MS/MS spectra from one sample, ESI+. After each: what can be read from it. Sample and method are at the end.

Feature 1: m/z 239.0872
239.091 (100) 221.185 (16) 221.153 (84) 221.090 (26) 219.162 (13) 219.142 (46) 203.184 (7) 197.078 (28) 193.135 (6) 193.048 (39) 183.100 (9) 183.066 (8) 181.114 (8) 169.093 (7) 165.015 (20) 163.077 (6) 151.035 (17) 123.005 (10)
Mass differences fit C2H2O to 197.078. RT 19.5 min.

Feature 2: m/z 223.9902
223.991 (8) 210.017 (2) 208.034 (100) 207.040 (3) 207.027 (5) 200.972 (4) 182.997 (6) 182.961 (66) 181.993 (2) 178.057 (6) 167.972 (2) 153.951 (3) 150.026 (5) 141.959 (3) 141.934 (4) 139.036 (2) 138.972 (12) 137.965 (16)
Reads as inorganic or metal-containing ion. RT 19.5 min.

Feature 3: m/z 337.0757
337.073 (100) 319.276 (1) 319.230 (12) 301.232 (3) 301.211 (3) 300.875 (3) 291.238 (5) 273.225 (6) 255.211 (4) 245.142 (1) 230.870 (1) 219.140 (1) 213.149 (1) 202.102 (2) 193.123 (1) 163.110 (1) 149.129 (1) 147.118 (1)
By mass alone: 147.118 C11H15+. RT 19.5 min.

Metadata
Acquired on: TripleTOF 5600
Treatment: 5.13 M NaCl
Material: culture medium
Method: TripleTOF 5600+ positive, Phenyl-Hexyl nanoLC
Run type: medium control
Dataset: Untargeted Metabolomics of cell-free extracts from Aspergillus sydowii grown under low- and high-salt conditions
